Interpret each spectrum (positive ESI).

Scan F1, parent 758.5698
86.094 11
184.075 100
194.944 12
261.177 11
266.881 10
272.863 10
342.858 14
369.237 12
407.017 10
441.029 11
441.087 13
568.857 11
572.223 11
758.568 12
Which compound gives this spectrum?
C42H81NO8P+; most likely C42H80NO8P as [M+H]+. No structure assigned. Class: Glycerophospholipids. Retention 5.7 min.

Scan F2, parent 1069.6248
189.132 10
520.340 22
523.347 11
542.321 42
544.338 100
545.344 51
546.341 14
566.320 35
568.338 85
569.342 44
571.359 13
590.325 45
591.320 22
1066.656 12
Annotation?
No confident formula. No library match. Retention 6.6 min.

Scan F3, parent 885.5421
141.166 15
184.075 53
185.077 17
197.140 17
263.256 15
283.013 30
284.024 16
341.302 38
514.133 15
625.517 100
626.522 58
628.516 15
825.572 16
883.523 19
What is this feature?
No confident formula. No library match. Retention 8.2 min.

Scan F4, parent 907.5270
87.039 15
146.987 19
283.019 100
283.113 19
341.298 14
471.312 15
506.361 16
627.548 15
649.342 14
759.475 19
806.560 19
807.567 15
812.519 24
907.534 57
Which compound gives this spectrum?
Probably PI 38:5, C47H81O13P, as [M+Na]+. Retention 8.4 min.
Assigned peaks: 907.534 C47H81NaO13P+ (precursor); 471.312 C29H43O5+; 283.113 C21H15O+; 283.019 C6H13NaO9P+

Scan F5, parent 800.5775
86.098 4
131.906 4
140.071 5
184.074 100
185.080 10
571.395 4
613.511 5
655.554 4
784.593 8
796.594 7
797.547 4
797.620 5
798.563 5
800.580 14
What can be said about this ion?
C44H83NO9P+; most likely C44H82NO9P as [M+H]+. No structure assigned. Class: Glycerophospholipids. Retention 8.6 min.
Assigned peaks: 800.580 C44H83NO9P+ (precursor); 140.071 C7H10NO2+

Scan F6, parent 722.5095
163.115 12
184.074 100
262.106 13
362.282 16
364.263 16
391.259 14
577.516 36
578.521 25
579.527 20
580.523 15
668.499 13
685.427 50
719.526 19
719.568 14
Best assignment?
Ion formula probably C41H73NO7P+. Class: Glycerophospholipids. Retention 10.7 min.
Assigned peaks: 668.499 C38H71NO6P+ (C3H2O lost); 577.516 C37H69O4+; 391.259 C20H40O5P+

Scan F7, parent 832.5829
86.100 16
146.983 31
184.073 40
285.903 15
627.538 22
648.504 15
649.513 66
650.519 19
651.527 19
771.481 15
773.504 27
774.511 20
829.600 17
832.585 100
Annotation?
C46H84NNaO8P+; most likely C46H84NO8P as [M+Na]+. No structure assigned. Retention 11.8 min.
Assigned peaks: 832.585 C46H84NNaO8P+ (precursor); 773.504 C43H75NaO8P+ (C3H9N lost); 146.983 C2H5NaO4P+

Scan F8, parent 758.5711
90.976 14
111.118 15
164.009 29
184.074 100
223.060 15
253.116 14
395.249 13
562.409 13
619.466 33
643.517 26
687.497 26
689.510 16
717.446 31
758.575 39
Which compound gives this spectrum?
Ion formula probably C42H81NO8P+. Retention 12.3 min.

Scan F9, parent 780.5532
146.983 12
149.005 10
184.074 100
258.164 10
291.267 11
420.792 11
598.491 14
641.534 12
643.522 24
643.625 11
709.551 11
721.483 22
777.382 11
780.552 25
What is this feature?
Probably PC 36:5, C44H78NO8P, as [M+H]+. Retention 12.4 min.
Assigned peaks: 780.552 C44H79NO8P+ (precursor); 721.483 C41H70O8P+ (C3H9N lost); 709.551 C42H78O6P+ (C2HNO2 lost); 643.522 C41H72O3P+; 291.267 C20H35O+

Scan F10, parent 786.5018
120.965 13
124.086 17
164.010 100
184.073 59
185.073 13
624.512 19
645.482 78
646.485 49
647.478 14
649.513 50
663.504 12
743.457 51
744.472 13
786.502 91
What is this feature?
Composition C43H74NNaO8P+; not identified further. Class: Glycerophospholipids. Retention 12.6 min.
Assigned peaks: 786.502 C43H74NNaO8P+ (precursor); 744.472 C41H70NaO8P+•; 649.513 C41H70NaO4+; 646.485 C42H64NO4+

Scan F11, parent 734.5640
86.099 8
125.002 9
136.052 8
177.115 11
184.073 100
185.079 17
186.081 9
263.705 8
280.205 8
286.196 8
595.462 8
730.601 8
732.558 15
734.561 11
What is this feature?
No confident formula. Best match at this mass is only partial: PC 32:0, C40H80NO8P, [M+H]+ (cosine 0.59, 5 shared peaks). Retention 13.1 min.

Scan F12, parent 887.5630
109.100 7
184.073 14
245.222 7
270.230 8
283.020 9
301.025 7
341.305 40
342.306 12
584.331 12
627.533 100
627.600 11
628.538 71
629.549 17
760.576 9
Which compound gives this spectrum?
C47H84O13P+; most likely C47H83O13P as [M+H]+. No structure assigned. Class: Glycerophospholipids. Retention 13.2 min.
Assigned peaks: 629.549 C41H73O4+; 627.533 C41H71O4+; 341.305 C21H41O3+; 301.025 C15H10O5P+; 283.020 C8H12O9P+; 109.100 C8H13+

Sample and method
Organism: Mus musculus
Acquired on: maXis
Method: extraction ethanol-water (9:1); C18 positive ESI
Health: healthy
Sex: female
Genotype: specific pathogen free
Extract: ethanol-water (9:1)
Title: 3D Germ Free and Specific Pathogen Free Mice
